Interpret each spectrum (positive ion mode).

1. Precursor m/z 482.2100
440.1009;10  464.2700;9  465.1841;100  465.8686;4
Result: Mass differences fit NH3 to 465.1841. Formula candidates: C26H32N3O4S+ (score 0.20, explains 37%); C34H28NO2+ (score 0.16, explains 37%). Retention time: 4.3 min.

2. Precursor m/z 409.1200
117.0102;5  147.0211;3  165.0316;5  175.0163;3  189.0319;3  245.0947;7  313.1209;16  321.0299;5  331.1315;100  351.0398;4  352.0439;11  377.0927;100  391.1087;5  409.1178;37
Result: Likely metal adduct ion. Retention time: 4.3 min.

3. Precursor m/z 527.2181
101.0598;4  127.0158;64(C2H8O4P+)  179.0473;11(C6H12O4P+)  189.0317;21(C7H10O4P+)  197.0580;18(C6H14O5P+)  227.0688;100(C7H16O6P+)  241.0633;25(C11H14O4P+)  245.0946;56(C11H18O4P+)  301.1574;3  401.2102;92(C20H34O6P+)
Result: Likely formula C22H40O10P2 ([M+H]+, ion C22H41O10P2+). Retention time: 4.4 min.
Structure candidates for C22H40O10P2 [M+H]+, most likely first: COP(=O)(OC)OCC(CO)(CO)COP(=O)(OC)Oc1ccc(C(C)(C)C)cc1C(C)(C)C (in silico) 0.14; none of these 0.86

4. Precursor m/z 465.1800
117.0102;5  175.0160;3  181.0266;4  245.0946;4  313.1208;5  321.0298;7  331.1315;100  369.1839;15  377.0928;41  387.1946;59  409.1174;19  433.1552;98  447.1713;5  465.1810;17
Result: Mass differences fit CH4O to 433.1552, C4H8 to 409.1174. Formula candidates: C20H35O8P2+ (score 0.50, explains 98%). Retention time: 4.5 min.

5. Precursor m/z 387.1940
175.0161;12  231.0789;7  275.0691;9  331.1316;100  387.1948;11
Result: Mass differences fit C4H8 to 331.1316. Formula candidates: C19H32O6P+ (score 0.46, explains 100%). Retention time: 4.5 min.

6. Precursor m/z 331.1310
101.0598;6(C5H9O2+)  175.0159;64(C6H8O4P+)  227.0477;6(C10H12O4P+)  231.0788;20(C10H16O4P+)  275.0689;19(C11H16O6P+ (C4H8 lost))  331.1314;100(C15H24O6P+ precursor)
Result: Ion formula probably C15H24O6P+. Retention time: 4.5 min.
Structure candidates for C15H23O6P [M+H]+, most likely first: CCCCOP(=O)(OCC1(CO)COC1)Oc1ccccc1 (in silico) 0.15; none of these 0.85

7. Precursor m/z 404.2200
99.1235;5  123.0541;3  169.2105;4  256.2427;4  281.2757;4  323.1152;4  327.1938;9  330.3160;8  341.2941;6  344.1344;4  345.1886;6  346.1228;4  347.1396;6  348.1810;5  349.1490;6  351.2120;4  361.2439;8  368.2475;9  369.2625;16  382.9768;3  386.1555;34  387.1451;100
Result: Ion formula probably C22H26N7O+. This scan alone may not settle the call. Some main peaks are unassigned, so the spectrum may be mixed. Retention time: 4.7 min.

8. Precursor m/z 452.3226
101.0963;4  107.0704;11(C4H11O3+)  111.0442;8(C6H7O2+)  145.1227;67(C8H17O2+)  155.0707;68(C8H11O3+)  157.0863;20(C8H13O3+)  163.1333;100(C8H19O3+)  173.0813;13(C8H13O4+)  217.1078;37(C10H17O5+)  255.1599;30  261.1341;13  273.1706;5  317.1968;56
Result: Likely Bis[2-(2-butoxyethoxy)ethyl] hexandioate, CCCCOCCOCCOC(=O)CCCCC(=O)OCCOCCOCCCC (C22H42O8, [M+NH4]+). Retention time: 4.9 min.
Structure candidates for C22H42O8 [M+NH4]+, most likely first: Bis[2-(2-butoxyethoxy)ethyl] hexandioate, CCCCOCCOCCOC(=O)CCCCC(=O)OCCOCCOCCCC 0.72; bis[2-[2-(2-methylpropoxy)ethoxy]ethyl] hexanedioate, CC(C)COCCOCCOC(=O)CCCCC(=O)OCCOCCOCC(C)C 0.07; bis[2-(2-butoxyethoxy)ethyl] 3-methylpentanedioate, CCCCOCCOCCOC(=O)CC(C)CC(=O)OCCOCCOCCCC 0.03; none of these 0.18

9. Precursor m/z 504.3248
217.0994;5(C10H18O3P+)  319.1101;6(C17H20O4P+)  375.1732;100(C21H28O4P+)  431.2353;69(C25H36O4P+ (C4H11N lost))  448.1765;5  487.2992;19(C29H44O4P+ (NH3 lost))
Result: Ion formula probably C29H47NO4P+. Retention time: 4.9 min.
Structure candidates for C29H43O4P [M+NH4]+, most likely first: CC(C)(C)c1cc2c(c(C(C)(C)C)c1)OP(=O)(O)Oc1c(cc(C(C)(C)C)cc1C(C)(C)C)C2 0.47; none of these 0.53

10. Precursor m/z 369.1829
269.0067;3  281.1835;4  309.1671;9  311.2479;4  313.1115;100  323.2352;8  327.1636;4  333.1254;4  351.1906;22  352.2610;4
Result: Ion formula probably C21H25N2O4+. This scan alone may not settle the call. Some main peaks are unassigned, so the spectrum may be mixed. Retention time: 5.0 min.

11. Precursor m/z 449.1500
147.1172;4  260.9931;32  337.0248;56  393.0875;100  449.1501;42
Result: Mass differences fit C4H8 to 393.0875. Formula candidates: C19H31O8P2+ (score 0.31, explains 100%). Retention time: 5.0 min.

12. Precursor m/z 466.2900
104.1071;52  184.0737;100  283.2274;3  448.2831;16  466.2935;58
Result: Fragments with one fitting formula: 104.1071 C5H14NO+. Commonly read as 104.1071 (choline), though other structures fit. Formula candidates: C24H40N3O6+ (score 0.22, explains 91%). Retention time: 5.1 min.

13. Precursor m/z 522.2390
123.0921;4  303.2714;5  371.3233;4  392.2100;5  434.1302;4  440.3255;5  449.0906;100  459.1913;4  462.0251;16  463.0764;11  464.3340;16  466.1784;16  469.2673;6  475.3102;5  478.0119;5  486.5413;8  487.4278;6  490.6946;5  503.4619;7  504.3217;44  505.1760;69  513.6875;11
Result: Ion formula probably C32H32N3O4+. This scan alone may not settle the call. Some main peaks are unassigned, so the spectrum may be mixed. Retention time: 5.1 min.

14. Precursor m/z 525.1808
147.1174;9(C11H15+)  239.0475;7(C11H12O4P+)  337.0249;76(C11H15O8P2+)  413.0564;44(C17H19O8P2+)  469.1186;100(C21H27O8P2+ (C4H8 lost))  525.1823;45(C25H35O8P2+ precursor)
Result: Ion formula probably C25H35O8P2+. Retention time: 5.1 min.
Structure candidates for C25H34O8P2 [M+H]+, most likely first: CC(C)(C)c1ccc(OP2(=O)OCC3(COP(=O)(Oc4ccccc4)OC3)CO2)c(C(C)(C)C)c1 (in silico) 0.13; none of these 0.87

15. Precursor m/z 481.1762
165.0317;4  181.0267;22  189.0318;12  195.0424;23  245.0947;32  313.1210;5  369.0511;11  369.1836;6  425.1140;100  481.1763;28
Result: Mass differences fit C4H8 to 425.1140. Formula candidates: C20H35O9P2+ (score 0.36, explains 100%); C25H31NaO6P+ (score 0.13, explains 100%). Retention time: 5.2 min.

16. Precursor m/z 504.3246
319.1097;7(C17H20O4P+)  375.1732;100(C21H28O4P+)  431.2356;73(C25H36O4P+ (C4H11N lost))  487.2986;22(C29H44O4P+ (NH3 lost))
Result: Ion formula probably C29H47NO4P+. Retention time: 5.3 min.
Structure candidates for C29H43O4P [M+NH4]+, most likely first: CC(C)(C)c1cc2c(c(C(C)(C)C)c1)OP(=O)(O)Oc1c(cc(C(C)(C)C)cc1C(C)(C)C)C2 0.47; none of these 0.53

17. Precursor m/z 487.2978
319.1103;20(C17H20O4P+)  375.1732;100(C21H28O4P+)  431.2357;15(C25H36O4P+ (C4H8 lost))
Result: [M+H]+ of C29H43O4P; best candidate, uncertain: CC(C)(C)c1cc2c(c(C(C)(C)C)c1)OP(=O)(O)Oc1c(cc(C(C)(C)C)cc1C(C)(C)C)C2. Class: Organic phosphoric acids and derivatives. Retention time: 5.3 min.
Structure candidates for C29H43O4P [M+H]+, most likely first: CC(C)(C)c1cc2c(c(C(C)(C)C)c1)OP(=O)(O)Oc1c(cc(C(C)(C)C)cc1C(C)(C)C)C2 0.54; CC(C)(C)c1ccc2c(C(C)(C)C)c1Cc1c(C(C)(C)C)ccc(c1C(C)(C)C)OP(=O)(O)O2 0.04; COP1(=O)Oc2c(cc(C(C)(C)C)cc2C(C)(C)C)-c2cc(C(C)(C)C)cc(C(C)(C)C)c2O1 0.04; CC(C)(C)c1cc2c(c(C(C)(C)C)c1)Cc1c(cc(C(C)(C)C)cc1C(C)(C)C)OP(=O)(O)O2 0.04; none of these 0.34

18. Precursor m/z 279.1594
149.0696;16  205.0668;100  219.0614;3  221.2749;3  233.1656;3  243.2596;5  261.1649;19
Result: Ion formula probably C16H23O4+. This scan alone may not settle the call. Some main peaks are unassigned, so the spectrum may be mixed. Retention time: 5.4 min.

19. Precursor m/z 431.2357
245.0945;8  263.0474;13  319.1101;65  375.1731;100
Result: Mass differences fit C4H8 to 375.1731. Formula candidates: C25H36O4P+ (score 0.12, explains 91%). Retention time: 5.4 min.

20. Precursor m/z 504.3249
319.1097;6(C17H20O4P+)  375.1733;100(C21H28O4P+)  431.2357;71(C25H36O4P+ (C4H11N lost))  487.2991;20(C29H44O4P+ (NH3 lost))
Result: Ion formula probably C29H47NO4P+. Retention time: 5.6 min.
Structure candidates for C29H43O4P [M+NH4]+, most likely first: CC(C)(C)c1cc2c(c(C(C)(C)C)c1)OP(=O)(O)Oc1c(cc(C(C)(C)C)cc1C(C)(C)C)C2 0.47; none of these 0.53

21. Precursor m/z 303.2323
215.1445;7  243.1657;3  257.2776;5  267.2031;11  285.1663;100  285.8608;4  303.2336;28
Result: Ion formula C20H31O2+; adduct and structure open. This scan alone may not settle the call. Some main peaks are unassigned, so the spectrum may be mixed. Retention time: 5.9 min.

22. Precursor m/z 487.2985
319.1102;19(C17H20O4P+)  375.1732;100(C21H28O4P+)  431.2357;15(C25H36O4P+ (C4H8 lost))
Result: [M+H]+ of C29H43O4P; best candidate, uncertain: CC(C)(C)c1cc2c(c(C(C)(C)C)c1)OP(=O)(O)Oc1c(cc(C(C)(C)C)cc1C(C)(C)C)C2. Retention time: 5.9 min.
Structure candidates for C29H43O4P [M+H]+, most likely first: CC(C)(C)c1cc2c(c(C(C)(C)C)c1)OP(=O)(O)Oc1c(cc(C(C)(C)C)cc1C(C)(C)C)C2 0.54; CC(C)(C)c1ccc2c(C(C)(C)C)c1Cc1c(C(C)(C)C)ccc(c1C(C)(C)C)OP(=O)(O)O2 0.04; COP1(=O)Oc2c(cc(C(C)(C)C)cc2C(C)(C)C)-c2cc(C(C)(C)C)cc(C(C)(C)C)c2O1 0.04; CC(C)(C)c1cc2c(c(C(C)(C)C)c1)Cc1c(cc(C(C)(C)C)cc1C(C)(C)C)OP(=O)(O)O2 0.04; none of these 0.34

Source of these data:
Mass spectrometer: LTQ Velos ETD
Study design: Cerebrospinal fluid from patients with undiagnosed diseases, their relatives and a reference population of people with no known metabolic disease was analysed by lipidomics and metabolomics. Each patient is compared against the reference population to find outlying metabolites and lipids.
Run type: pooled QC
Method: LC-MS/MS lipidomics, positive mode
Data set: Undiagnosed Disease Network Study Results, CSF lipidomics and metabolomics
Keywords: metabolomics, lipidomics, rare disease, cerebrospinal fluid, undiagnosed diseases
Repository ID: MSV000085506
